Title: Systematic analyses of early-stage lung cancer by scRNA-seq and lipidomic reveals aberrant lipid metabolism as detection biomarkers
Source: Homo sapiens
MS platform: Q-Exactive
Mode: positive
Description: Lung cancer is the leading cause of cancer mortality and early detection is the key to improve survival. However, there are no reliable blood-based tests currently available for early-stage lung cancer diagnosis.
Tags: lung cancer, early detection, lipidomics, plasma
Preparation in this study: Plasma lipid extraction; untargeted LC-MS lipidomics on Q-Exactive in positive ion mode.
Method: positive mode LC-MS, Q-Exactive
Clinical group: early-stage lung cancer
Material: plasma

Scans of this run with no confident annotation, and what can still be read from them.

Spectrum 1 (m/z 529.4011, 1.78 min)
{57.071, 76} <C4H9+>;{59.061, 75} <C2H7N2+>;{70.066, 100} <C4H8N+>;{71.086, 101} <C5H11+>;{85.102, 71} <C6H13+>
{88.076, 33} <C4H10NO+>;{101.060, 43} <C5H9O2+>;{111.045, 46} <C6H7O2+>;{112.113, 159} <C7H14N+>;{147.065, 38} <C6H11O4+>
{311.258, 46} <C19H35O3+>;{340.263, 33};{358.275, 94} <C23H36NO2+>;{376.284, 44} <C23H38NO3+>;{413.316, 68} <C26H41N2O2+>
{487.353, 298} <C29H47N2O4+>;{488.355, 42};{529.401, 999} <C32H53N2O4+ (precursor)>
Result: Likely formula C32H53N2O4 ([M]+, ion C32H53N2O4+).
Structure candidates, most likely first: Rocuronium, C=CC[N+]1(C2CC3C4CCC5CC(O)C(N6CCOCC6)CC5(C)C4CCC3(C)C2OC(C)=O)CCCC1 as [M]+ 30% | C=CC[N+]1(C2CC3C4CCC5CC(OC(C)=O)C(N6CCOCC6)CC5(C)C4CCC3(C)C2O)CCCC1 as [M]+ 27% | C=CC[N+]1(C2(N3CCOCC3)CC3(C)C(CCC4C3CCC3(C)C(OC(C)=O)CCC43)CC2O)CCCC1 as [M]+ 5% | C=CCC1CCCN1C1CC2C3CCC4CC(O)C(N5CCOCC5)CC4(C)C3CCC2(C)C1OC(C)=O as [M+H]+ 4% | none of these 34%

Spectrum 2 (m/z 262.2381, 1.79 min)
{57.071, 17};{70.066, 72} <C4H8N+>;{71.086, 27} <C5H11+ (*CCCCC)>;{88.076, 169} <C4H10NO+>;{102.092, 97} <C5H12NO+>
{156.175, 15};{160.045, 23};{200.201, 503} <C12H26NO+ (*CCN(CCO)CCCCCCCC)>;{201.205, 40};{244.227, 37} <C14H30NO2+>
{262.238, 999} <C14H32NO3+ (precursor)>
Result: Likely 2-[2-(2-hydroxyethoxy)ethyl-octylamino]ethanol, CCCCCCCCN(CCO)CCOCCO (C14H31NO3, [M+H]+).
Structure candidates for C14H31NO3 [M+H]+, most likely first: 2-[2-(2-hydroxyethoxy)ethyl-octylamino]ethanol, CCCCCCCCN(CCO)CCOCCO 70% | none of these 30%

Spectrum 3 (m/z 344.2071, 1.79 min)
{59.061, 252};{69.034, 378} <C4H5O+>;{83.050, 120} <C5H7O+>;{85.029, 81} <C4H5O2+>;{87.045, 58} <C4H7O2+>
{88.113, 217};{89.060, 60} <C4H9O2+>;{107.086, 291} <C8H11+>;{111.045, 143} <C6H7O2+>;{112.100, 85}
{119.086, 70} <C9H11+>;{129.055, 296} <C6H9O3+>;{135.081, 999} <C9H11O+>;{147.065, 191} <C6H11O4+>;{165.076, 625} <C6H13O5+>
{299.149, 301} <C15H23O6+>;{300.024, 58};{344.206, 66} <C17H30NO6+ (precursor)>
Result: Ion formula probably C17H30NO6+.

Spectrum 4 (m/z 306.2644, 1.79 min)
{57.071, 16} <C4H9+>;{70.066, 94} <C4H8N+>;{71.086, 22} <C5H11+>;{86.097, 20} <C5H12N+>;{88.076, 68} <C4H10NO+>
{102.092, 38} <C5H12NO+>;{132.102, 62} <C6H14NO2+>;{140.107, 28} <C8H14NO+>;{146.118, 52} <C7H16NO2+>;{156.102, 57} <C8H14NO2+>
{156.175, 24} <C10H22N+>;{157.105, 15};{158.118, 89} <C8H16NO2+>;{200.201, 227} <C12H26NO+>;{201.204, 18}
{244.227, 363} <C14H30NO2+>;{245.231, 30};{306.264, 999} <C16H36NO4+ (precursor)>
Result: Tentatively 2-[2-[2-(2-hydroxyethoxy)ethyl-octylamino]ethoxy]ethanol, CCCCCCCCN(CCOCCO)CCOCCO (C16H35NO4, [M+H]+).
Structure candidates for C16H35NO4 [M+H]+, most likely first: 2-[2-[2-(2-hydroxyethoxy)ethyl-octylamino]ethoxy]ethanol, CCCCCCCCN(CCOCCO)CCOCCO 58% | none of these 42%

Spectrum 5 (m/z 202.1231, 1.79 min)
{62.061, 47} <C2H8NO+>;{85.065, 14};{102.092, 136} <C5H12NO+>;{119.019, 10};{141.031, 11}
{142.035, 9};{145.089, 8};{160.046, 26};{171.055, 29};{173.084, 14}
{174.091, 387} <C11H12NO+>;{175.095, 21};{202.123, 999} <C13H16NO+ (precursor)>
Result: Ion formula probably C13H16NO+. A better scan would help confirm this.
Structure candidates for C13H15NO [M+H]+, most likely first: 6-ethoxy-2,4-dimethylquinoline, CCOc1ccc2nc(C)cc(C)c2c1 33% | none of these 67%

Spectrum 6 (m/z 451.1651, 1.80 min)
{57.071, 122} <C4H9+>;{59.061, 451};{83.050, 520} <C5H7O+>;{117.010, 375};{135.021, 149} <C4H8O3P+>
{147.021, 120} <C5H8O3P+>;{165.031, 500} <C5H10O4P+>;{175.016, 788} <C6H8O4P+>;{181.026, 125} <C5H10O5P+>;{275.069, 200}
{313.120, 134} <C15H22O5P+>;{331.131, 999};{339.040, 138} <C11H17O8P2+>;{377.092, 340} <C15H23O7P2+>;{387.193, 183}
{395.102, 897} <C15H25O8P2+>;{433.155, 179} <C19H31O7P2+>;{451.165, 997} <C19H33O8P2+ (precursor)>
Result: Ion formula probably C19H33O8P2+.

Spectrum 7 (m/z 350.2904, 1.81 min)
{59.061, 205};{70.066, 104} <C4H8N+>;{71.086, 19} <C5H11+>;{72.081, 17} <C4H10N+>;{84.081, 23} <C5H10N+>
{86.097, 22} <C5H12N+>;{88.076, 32} <C4H10NO+>;{89.060, 19};{102.092, 21} <C5H12NO+>;{132.102, 60} <C6H14NO2+>
{146.118, 67} <C7H16NO2+>;{156.175, 29} <C10H22N+>;{188.092, 29};{200.201, 80} <C12H26NO+>;{244.227, 432} <C14H30NO2+>
{245.231, 43};{288.253, 174} <C16H34NO3+>;{350.290, 999} <C18H40NO5+ (precursor)>
Result: Likely formula C18H39NO5 ([M+H]+, ion C18H40NO5+).
Structure candidates for C18H39NO5 [M+H]+, most likely first: CCCCCCCCN(CCOCCO)CCOCCOCCO (in silico) 12% | CCCCCCCCN(CCO)CCOCCOCCOCCO 6% | none of these 82%

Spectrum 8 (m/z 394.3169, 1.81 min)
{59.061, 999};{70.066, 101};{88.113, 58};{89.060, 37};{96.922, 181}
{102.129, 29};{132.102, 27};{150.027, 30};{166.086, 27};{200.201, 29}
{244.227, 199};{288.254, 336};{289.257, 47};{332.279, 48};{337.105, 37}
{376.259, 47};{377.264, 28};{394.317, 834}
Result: Likely formula C20H43NO6 ([M+H]+, ion C20H44NO6+).

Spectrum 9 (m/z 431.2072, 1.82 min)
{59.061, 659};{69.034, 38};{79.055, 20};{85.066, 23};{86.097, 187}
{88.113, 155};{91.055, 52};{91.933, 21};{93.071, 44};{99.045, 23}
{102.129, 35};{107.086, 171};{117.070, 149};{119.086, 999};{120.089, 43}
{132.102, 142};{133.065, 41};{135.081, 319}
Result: Small ions: 119.086 C9H11+, 117.070 C9H9+, 107.086 C8H11+, 91.055 C7H7+, 88.113 C5H14N+, 86.097 C5H12N+, 59.061 C2H7N2+. Tentative formulas, best first: C25H27N4O3+ (98% of fragment height).

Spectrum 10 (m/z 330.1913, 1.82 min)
{59.061, 999};{69.034, 295} <C4H5O+>;{74.097, 169} <C4H12N+>;{83.050, 220} <C5H7O+>;{85.029, 196} <C4H5O2+>
{88.113, 204} <C5H14N+>;{100.076, 224} <C5H10NO+>;{107.086, 294} <C8H11+>;{111.044, 187} <C6H7O2+>;{115.039, 212} <C5H7O3+>
{116.107, 173} <C6H14NO+>;{123.117, 218} <C9H15+>;{129.055, 187} <C6H9O3+>;{135.081, 673} <C9H11O+>;{147.065, 168} <C6H11O4+>
{165.076, 326} <C6H13O5+>;{198.150, 388} <C11H20NO2+>;{330.191, 833} <C16H28NO6+ (precursor)>
Result: Ion formula probably C16H28NO6+.

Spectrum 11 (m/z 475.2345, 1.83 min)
{59.061, 999};{88.113, 186};{101.024, 174} <C4H5O3+>;{102.129, 90};{107.087, 71} <C8H11+>
{119.086, 247} <C9H11+>;{135.081, 304} <C9H11O+>;{161.096, 270} <C11H13O+>;{185.096, 156} <C13H13O+>;{187.113, 83} <C13H15O+>
{211.112, 95} <C15H15O+>;{237.128, 60} <C17H17O+>;{251.144, 128} <C18H19O+>;{253.159, 188} <C18H21O+>;{303.176, 93}
{321.186, 185} <C22H25O2+>;{339.197, 172} <C22H27O3+>;{457.223, 177} <C26H33O7+>
Result: Tentatively Methylprednisolone hemisuccinate, CC1CC2C(C(O)CC3(C)C2CCC3(O)C(=O)COC(=O)CCC(=O)O)C2(C)C=CC(=O)C=C12 (C26H34O8, [M+H]+).
Structure candidates for C26H34O8 [M+H]+, most likely first: Methylprednisolone hemisuccinate, CC1CC2C(C(O)CC3(C)C2CCC3(O)C(=O)COC(=O)CCC(=O)O)C2(C)C=CC(=O)C=C12 54% | CC1CC2C(C(OC(=O)CCC(=O)O)CC3(C)C2CCC3(O)C(=O)CO)C2(C)C=CC(=O)C=C12 10% | CC1CC2C(C(O)CC3(C)C2CCC3(OC(=O)CCC(=O)O)C(=O)CO)C2(C)C=CC(=O)C=C12 9% | CC1=CC(=O)C=C2CCC3C(C(O)CC4(C)C3CCC4(O)C(=O)COC(=O)CCC(=O)O)C12C 4% | none of these 23%

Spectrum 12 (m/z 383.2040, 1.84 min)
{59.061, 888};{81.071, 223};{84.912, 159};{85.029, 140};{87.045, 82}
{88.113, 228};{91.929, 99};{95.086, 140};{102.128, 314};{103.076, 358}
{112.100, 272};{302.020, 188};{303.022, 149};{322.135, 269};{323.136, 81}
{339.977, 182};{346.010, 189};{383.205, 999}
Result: Ion formula probably C18H32NaO7+. A better scan would help confirm this.

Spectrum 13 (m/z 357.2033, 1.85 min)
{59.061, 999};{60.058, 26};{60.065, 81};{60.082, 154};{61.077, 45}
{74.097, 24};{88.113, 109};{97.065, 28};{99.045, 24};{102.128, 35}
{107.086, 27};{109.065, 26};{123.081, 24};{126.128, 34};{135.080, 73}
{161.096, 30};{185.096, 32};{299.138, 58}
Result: Ion formula probably C22H29O4+. This ion alone may not settle the call. Some main peaks are unassigned, so the spectrum may be mixed.

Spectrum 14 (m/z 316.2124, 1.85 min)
{59.061, 112};{62.061, 48} <C2H8NO+>;{69.034, 167} <C4H5O+>;{81.071, 78} <C6H9+>;{83.050, 59} <C5H7O+>
{84.081, 54} <C5H10N+>;{102.092, 999} <C5H12NO+>;{107.086, 105} <C8H11+>;{111.045, 73} <C6H7O2+>;{115.039, 65} <C5H7O3+>
{123.117, 195} <C9H15+>;{128.107, 51} <C7H14NO+>;{129.055, 127} <C6H9O3+>;{135.081, 307} <C9H11O+>;{147.065, 69} <C6H11O4+>
{165.076, 163} <C6H13O5+>;{216.123, 88} <C10H18NO4+>;{316.210, 722} <C16H30NO5+ (precursor)>
Result: Ion formula probably C16H30NO5+.
Structure candidates for C16H29NO5 [M+H]+, most likely first: COC(=O)CCC(=O)OCCN1C(C)(C)CC(O)CC1(C)C 26% | none of these 74%

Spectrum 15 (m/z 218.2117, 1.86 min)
{57.071, 18} <C4H9+>;{70.066, 45} <C4H8N+>;{71.086, 26} <C5H11+>;{88.076, 114} <C4H10NO+>;{91.932, 5}
{102.092, 31} <C5H12NO+>;{106.087, 76} <C4H12NO2+>;{148.075, 9};{156.175, 11} <C10H22N+>;{174.186, 8} <C10H24NO+>
{176.107, 9};{190.123, 14};{200.201, 69} <C12H26NO+>;{218.212, 999} <C12H28NO2+ (precursor)>
Result: Tentatively 2-[2-hydroxyethyl(octyl)amino]ethanol, CCCCCCCCN(CCO)CCO (C12H27NO2, [M+H]+).
Structure candidates, most likely first: 2-[2-hydroxyethyl(octyl)amino]ethanol, CCCCCCCCN(CCO)CCO as [M+H]+ 59% | Dodecanoic acid, CCCCCCCCCCCC(=O)O as [M+NH4]+ 7% | none of these 34%

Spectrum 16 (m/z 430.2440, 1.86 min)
{59.061, 114};{81.071, 149} <C6H9+>;{84.081, 119} <C5H10N+ tetrahydropyridinium (piperidine type)>;{86.097, 26};{88.113, 45} <C5H14N+>
{99.045, 138} <C5H7O2+>;{102.092, 131} <C5H12NO+>;{107.086, 23};{115.039, 212} <C5H7O3+ (*C(=O)CCC(=O)OC)>;{119.086, 171} <C9H11+>
{123.117, 302} <C9H15+>;{135.081, 50} <C9H11O+>;{159.065, 318} <C7H11O4+ (*CCOC(=O)CCC(=O)OC)>;{176.092, 44} <C7H14NO4+>;{216.123, 999} <C10H18NO4+>
{217.126, 62};{242.139, 40};{430.244, 737} <C21H36NO8+ (precursor)>
Result: Likely COC(=O)CCC(=O)OCCN1C(C)(C)CC(OC(=O)CCC(=O)OC)CC1(C)C (C21H35NO8, [M+H]+). Likely class: Carboxylic acids and derivatives.
Structure candidates for C21H35NO8 [M+H]+, most likely first: COC(=O)CCC(=O)OCCN1C(C)(C)CC(OC(=O)CCC(=O)OC)CC1(C)C 77% | none of these 23%

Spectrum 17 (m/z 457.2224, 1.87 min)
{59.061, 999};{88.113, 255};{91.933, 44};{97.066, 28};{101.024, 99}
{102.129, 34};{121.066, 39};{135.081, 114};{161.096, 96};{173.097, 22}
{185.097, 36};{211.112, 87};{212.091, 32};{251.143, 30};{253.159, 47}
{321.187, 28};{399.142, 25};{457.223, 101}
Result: The ion is C26H33O7+. This ion alone may not settle the call. Some main peaks are unassigned, so the spectrum may be mixed.

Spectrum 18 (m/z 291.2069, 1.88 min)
{100.076, 64} <C5H10NO+>;{124.113, 87} <C8H14N+>;{126.128, 229} <C8H16N+>;{142.123, 999} <C8H16NO+>;{143.126, 42}
{291.207, 483} <C17H27N2O2+ (precursor)>
Result: Likely formula C17H26N2O2 ([M+H]+, ion C17H27N2O2+).
Structure candidates for C17H26N2O2 [M+H]+, most likely first: 3-Hydroxy Ropivacaine, CCCN1CCCCC1C(=O)Nc1c(C)ccc(O)c1C 9% | CCC[N+]1([O-])CCCCC1C(=O)Nc1c(C)cccc1C (in silico) 4% | none of these 87%

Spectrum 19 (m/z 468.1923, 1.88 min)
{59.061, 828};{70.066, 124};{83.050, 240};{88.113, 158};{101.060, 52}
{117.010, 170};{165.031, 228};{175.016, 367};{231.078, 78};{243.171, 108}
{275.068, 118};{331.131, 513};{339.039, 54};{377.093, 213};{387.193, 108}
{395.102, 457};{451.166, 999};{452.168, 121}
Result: Mass differences fit NH3 to 451.166. Tentative formulas, best first: C28H26N3O4+ (88% of fragment height); C20H30N5O6S+ (96% of fragment height). If C28H26N3O4+: fragment formulas: 451.166 C28H23N2O4+, 395.102 C24H15N2O4+, 231.078 C12H11N2O3+, 165.031 C7H5N2O3+, 101.060 C5H9O2+, 88.113 C5H14N+, 83.050 C5H7O+, 70.066 C4H8N+, 59.061 C2H7N2+.

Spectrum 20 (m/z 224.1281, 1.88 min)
{58.066, 131} <C3H8N+>;{69.034, 212} <C4H5O+>;{79.055, 150} <C6H7+>;{83.050, 103} <C5H7O+>;{85.029, 79} <C4H5O2+>
{91.055, 96} <C7H7+>;{93.071, 507} <C7H9+>;{101.009, 101};{102.128, 216};{119.019, 403}
{121.065, 289} <C8H9O+>;{129.055, 140} <C6H9O3+>;{142.035, 442};{160.046, 271};{161.066, 107}
{165.055, 470} <C9H9O3+>;{165.075, 77};{224.128, 999} <C12H18NO3+ (precursor)>
Result: The ion is C12H18NO3+. A better scan would help confirm this.

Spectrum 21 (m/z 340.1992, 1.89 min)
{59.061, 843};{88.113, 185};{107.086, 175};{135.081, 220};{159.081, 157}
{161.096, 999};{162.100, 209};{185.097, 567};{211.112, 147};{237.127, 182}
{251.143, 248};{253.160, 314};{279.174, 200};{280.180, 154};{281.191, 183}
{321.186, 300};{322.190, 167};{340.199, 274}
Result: Ion formula probably C22H27O3+. What was isolated is the M+1 isotope of that ion.

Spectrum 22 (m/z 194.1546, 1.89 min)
{58.066, 82} <C3H8N+>;{72.045, 21} <C3H6NO+>;{89.060, 23};{91.055, 25} <C7H7+>;{93.071, 18} <C7H9+>
{105.071, 20} <C8H9+>;{107.050, 19} <C7H7O+>;{107.086, 228} <C8H11+>;{121.102, 33} <C9H13+>;{133.101, 22} <C10H13+>
{135.044, 294};{135.081, 151} <C9H11O+>;{135.117, 51} <C10H15+>;{136.048, 18};{137.097, 24} <C9H13O+>
{159.117, 53} <C12H15+>;{177.127, 29} <C12H17O+>;{194.154, 999} <C12H20NO+ (precursor)>
Result: The ion is C12H20NO+.

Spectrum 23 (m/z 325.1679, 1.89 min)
{59.061, 108} <C2H7N2+>;{86.097, 31};{88.113, 125} <C5H14N+>;{91.055, 67} <C7H7+>;{91.932, 76}
{95.086, 25};{99.045, 25};{107.086, 37};{119.086, 29};{126.128, 999} <C8H16N+>
{135.080, 30};{149.023, 24};{171.055, 112};{203.082, 262};{204.085, 24}
{289.190, 112} <C17H25N2O2+>;{291.117, 34};{325.165, 219}
Result: Ion formula probably C17H26ClN2O2+.
Structure candidates for C17H25ClN2O2 [M+H]+, most likely first: CCCN1CCCCC1C(=O)Nc1c(C)cc(Cl)c(O)c1C (in silico) 6% | CCC1CCCCN1CC(=O)Nc1cc(C)c(Cl)cc1OC 5% | none of these 89%

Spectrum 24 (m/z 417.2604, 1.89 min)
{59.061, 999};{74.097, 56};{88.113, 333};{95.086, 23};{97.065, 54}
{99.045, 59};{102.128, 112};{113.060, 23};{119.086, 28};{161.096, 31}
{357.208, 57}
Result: Ion formula probably C23H38NaO5+. This spectrum alone may not be enough to confirm it. Some main peaks are unassigned, so the spectrum may be mixed.

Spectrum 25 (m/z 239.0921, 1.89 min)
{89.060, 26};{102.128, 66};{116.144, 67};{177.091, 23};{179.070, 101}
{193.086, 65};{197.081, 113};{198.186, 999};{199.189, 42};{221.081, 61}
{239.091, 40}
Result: Likely formula C12H14O5 ([M+H]+, ion C12H15O5+). Some main peaks are unassigned, so the spectrum may be mixed.
